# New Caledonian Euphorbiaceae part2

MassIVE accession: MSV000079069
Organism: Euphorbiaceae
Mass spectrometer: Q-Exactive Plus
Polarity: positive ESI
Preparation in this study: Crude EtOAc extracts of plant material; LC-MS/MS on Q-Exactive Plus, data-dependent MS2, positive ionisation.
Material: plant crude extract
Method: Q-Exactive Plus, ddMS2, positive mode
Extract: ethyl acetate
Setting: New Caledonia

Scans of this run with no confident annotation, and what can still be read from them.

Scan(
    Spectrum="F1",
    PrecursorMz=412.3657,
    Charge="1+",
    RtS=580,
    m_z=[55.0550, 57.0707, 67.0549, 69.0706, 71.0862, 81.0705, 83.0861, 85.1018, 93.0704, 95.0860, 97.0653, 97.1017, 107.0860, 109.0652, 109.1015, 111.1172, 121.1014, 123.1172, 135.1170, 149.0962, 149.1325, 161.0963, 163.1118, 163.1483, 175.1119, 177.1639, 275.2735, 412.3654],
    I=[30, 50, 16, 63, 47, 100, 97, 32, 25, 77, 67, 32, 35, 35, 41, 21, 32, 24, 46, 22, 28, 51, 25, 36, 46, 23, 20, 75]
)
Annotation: Composition C29H47O+; not identified further. The selected precursor is its M+1 isotope peak.

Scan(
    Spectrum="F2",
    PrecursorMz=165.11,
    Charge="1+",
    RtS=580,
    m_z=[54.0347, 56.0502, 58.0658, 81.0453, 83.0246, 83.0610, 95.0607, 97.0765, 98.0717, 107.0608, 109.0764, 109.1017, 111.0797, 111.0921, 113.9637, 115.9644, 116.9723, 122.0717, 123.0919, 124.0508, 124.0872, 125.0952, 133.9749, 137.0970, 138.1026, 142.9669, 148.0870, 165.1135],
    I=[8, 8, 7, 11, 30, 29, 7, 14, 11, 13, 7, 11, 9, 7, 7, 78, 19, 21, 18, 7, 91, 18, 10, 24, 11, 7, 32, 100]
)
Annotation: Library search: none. No formula scored well. Fragments with one fitting formula: 111.0921 C6H11N2+, 97.0765 C5H9N2+, 83.0610 C4H7N2+, 58.0658 C3H8N+, 56.0502 C3H6N+, 54.0347 C3H4N+.

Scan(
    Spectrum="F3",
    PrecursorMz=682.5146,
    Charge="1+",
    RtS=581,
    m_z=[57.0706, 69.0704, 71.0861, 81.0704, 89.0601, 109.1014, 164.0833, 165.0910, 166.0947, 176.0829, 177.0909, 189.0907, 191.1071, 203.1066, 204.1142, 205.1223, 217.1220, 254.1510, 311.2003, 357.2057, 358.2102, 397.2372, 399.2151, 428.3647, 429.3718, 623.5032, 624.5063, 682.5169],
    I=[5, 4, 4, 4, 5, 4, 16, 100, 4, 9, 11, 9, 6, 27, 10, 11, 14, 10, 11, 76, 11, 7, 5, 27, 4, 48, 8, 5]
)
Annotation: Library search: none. No formula scored well. Fragments with one fitting formula: 89.0601 C4H9O2+, 57.0706 C4H9+.

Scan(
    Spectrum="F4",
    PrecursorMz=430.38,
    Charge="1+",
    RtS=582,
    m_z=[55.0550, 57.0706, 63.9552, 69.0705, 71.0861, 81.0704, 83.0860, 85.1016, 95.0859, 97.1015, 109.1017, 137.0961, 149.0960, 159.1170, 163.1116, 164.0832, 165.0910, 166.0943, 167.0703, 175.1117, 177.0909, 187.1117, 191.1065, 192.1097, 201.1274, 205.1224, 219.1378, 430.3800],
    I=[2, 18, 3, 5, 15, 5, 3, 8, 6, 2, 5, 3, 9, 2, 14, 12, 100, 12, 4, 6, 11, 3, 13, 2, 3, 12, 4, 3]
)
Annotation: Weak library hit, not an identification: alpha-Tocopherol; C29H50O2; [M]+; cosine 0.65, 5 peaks. No formula scored well. Fragments with one fitting formula: 95.0859 C7H11+, 85.1016 C6H13+, 81.0704 C6H9+, 71.0861 C5H11+, 57.0706 C4H9+.

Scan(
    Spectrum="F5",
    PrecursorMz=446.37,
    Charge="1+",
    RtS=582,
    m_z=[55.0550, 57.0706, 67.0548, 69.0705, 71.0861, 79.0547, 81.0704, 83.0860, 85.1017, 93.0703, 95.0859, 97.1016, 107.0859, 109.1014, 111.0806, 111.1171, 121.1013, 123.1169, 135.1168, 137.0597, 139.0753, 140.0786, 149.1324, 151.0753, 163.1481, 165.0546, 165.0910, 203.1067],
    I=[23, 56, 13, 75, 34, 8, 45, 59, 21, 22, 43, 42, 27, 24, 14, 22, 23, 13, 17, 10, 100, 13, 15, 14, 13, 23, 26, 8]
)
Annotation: Ion formula probably C29H49O3+. The selected precursor is its M+1 isotope peak.

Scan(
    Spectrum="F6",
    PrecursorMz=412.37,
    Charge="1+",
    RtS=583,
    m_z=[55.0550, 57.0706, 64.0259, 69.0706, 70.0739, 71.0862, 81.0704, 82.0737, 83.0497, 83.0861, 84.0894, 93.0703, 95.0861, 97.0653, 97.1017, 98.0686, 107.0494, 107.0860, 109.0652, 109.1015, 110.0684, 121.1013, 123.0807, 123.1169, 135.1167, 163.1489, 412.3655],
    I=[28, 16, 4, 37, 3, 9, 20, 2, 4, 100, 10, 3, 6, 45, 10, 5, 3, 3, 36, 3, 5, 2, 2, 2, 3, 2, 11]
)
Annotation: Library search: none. No formula scored well. Fragments with one fitting formula: 97.1017 C7H13+, 95.0861 C7H11+, 83.0861 C6H11+, 81.0704 C6H9+, 71.0862 C5H11+, 69.0706 C5H9+, 57.0706 C4H9+, 55.0550 C4H7+.

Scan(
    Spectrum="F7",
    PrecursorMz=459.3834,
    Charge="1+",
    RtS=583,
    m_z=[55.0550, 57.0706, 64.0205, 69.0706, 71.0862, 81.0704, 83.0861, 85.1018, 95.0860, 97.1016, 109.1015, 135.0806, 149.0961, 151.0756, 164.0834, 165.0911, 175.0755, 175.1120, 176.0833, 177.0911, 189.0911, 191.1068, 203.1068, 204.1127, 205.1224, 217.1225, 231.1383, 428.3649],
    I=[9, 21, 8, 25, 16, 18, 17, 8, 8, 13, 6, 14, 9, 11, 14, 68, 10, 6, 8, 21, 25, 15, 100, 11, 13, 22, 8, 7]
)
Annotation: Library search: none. No formula scored well. Fragments with one fitting formula: 109.1015 C8H13+, 97.1016 C7H13+, 95.0860 C7H11+, 85.1018 C6H13+, 83.0861 C6H11+, 81.0704 C6H9+, 71.0862 C5H11+, 69.0706 C5H9+, 57.0706 C4H9+, 55.0550 C4H7+.

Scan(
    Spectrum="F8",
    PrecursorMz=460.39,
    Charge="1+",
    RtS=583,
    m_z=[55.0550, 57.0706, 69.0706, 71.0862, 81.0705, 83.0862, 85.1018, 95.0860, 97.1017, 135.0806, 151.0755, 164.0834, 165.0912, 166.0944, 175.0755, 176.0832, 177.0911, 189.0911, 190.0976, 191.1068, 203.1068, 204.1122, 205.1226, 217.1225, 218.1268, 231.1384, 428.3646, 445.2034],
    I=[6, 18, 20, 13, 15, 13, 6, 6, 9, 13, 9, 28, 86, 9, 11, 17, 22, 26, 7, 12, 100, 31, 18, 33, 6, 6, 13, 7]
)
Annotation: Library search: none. No formula scored well. Fragments with one fitting formula: 97.1017 C7H13+, 95.0860 C7H11+, 85.1018 C6H13+, 83.0862 C6H11+, 81.0705 C6H9+, 71.0862 C5H11+, 69.0706 C5H9+, 57.0706 C4H9+, 55.0550 C4H7+.

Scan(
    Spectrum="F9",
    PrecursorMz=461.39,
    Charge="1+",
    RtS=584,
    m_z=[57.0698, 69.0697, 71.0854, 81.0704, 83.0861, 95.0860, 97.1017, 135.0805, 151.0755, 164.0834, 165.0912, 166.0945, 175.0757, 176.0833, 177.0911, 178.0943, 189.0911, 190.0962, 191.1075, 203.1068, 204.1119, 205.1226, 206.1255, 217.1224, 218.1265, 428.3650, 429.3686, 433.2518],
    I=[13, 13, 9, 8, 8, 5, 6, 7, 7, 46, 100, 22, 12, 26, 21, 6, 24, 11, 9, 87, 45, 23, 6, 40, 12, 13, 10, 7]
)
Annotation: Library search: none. No formula scored well. Fragments with one fitting formula: 97.1017 C7H13+, 95.0860 C7H11+, 83.0861 C6H11+, 81.0704 C6H9+, 71.0854 C5H11+, 69.0697 C5H9+, 57.0698 C4H9+.

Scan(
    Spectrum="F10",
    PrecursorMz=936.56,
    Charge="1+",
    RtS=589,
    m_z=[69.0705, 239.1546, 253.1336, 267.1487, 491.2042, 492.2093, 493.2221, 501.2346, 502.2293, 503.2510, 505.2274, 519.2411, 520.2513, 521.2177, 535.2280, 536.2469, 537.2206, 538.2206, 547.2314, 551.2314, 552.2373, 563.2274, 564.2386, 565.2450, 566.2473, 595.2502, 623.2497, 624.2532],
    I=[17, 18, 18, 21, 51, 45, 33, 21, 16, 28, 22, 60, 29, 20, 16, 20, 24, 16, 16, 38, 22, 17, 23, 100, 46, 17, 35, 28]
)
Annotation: Ion formula probably C55H75N4O9+. The selected precursor is its M+1 isotope peak.

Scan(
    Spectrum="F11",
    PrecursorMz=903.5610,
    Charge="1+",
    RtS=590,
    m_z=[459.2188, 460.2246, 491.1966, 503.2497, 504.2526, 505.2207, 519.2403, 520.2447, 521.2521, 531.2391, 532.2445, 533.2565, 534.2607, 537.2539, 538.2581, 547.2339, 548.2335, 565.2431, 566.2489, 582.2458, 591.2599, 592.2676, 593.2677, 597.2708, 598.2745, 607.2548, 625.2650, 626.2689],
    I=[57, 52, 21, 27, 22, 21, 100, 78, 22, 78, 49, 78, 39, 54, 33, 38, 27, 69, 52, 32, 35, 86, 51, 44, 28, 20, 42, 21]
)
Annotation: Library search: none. No formula scored well.

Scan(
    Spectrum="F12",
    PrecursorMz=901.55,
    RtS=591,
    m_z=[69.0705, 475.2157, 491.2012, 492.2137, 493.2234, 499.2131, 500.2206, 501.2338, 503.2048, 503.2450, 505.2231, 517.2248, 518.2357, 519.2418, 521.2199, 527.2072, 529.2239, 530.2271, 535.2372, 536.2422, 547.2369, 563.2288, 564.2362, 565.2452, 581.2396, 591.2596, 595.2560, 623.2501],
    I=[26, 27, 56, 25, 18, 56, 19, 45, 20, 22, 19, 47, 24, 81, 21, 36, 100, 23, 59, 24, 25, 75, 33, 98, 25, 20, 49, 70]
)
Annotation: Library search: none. No formula scored well. Fragments with one fitting formula: 69.0705 C5H9+.

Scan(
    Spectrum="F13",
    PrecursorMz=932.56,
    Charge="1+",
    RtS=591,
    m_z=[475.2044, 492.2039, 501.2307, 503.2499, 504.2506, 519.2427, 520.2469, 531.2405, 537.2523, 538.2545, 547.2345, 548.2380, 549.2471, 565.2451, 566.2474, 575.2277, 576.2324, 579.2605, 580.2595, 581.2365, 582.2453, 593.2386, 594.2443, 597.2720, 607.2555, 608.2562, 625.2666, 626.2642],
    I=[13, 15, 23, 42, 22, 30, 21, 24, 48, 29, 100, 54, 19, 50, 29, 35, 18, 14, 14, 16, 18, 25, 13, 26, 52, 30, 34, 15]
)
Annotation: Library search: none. No formula scored well.

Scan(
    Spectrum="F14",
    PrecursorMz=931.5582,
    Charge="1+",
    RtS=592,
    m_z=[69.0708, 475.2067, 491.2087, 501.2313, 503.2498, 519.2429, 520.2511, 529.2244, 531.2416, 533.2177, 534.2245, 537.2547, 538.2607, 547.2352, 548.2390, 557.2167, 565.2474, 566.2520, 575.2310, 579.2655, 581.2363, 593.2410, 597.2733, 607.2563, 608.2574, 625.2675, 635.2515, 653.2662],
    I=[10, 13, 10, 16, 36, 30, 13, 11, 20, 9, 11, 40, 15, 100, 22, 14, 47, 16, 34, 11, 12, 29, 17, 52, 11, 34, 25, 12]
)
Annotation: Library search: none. No formula scored well. Fragments with one fitting formula: 69.0708 C5H9+.

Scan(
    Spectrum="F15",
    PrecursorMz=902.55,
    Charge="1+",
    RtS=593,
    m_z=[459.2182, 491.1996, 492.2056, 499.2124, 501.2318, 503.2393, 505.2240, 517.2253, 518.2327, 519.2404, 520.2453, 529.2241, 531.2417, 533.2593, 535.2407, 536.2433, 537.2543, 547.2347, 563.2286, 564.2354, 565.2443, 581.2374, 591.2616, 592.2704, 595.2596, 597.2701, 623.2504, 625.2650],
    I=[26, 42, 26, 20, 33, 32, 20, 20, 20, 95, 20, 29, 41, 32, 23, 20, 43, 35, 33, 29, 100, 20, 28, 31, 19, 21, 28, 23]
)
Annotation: Ion formula probably C55H73N4O7+. The selected precursor is its M+1 isotope peak.
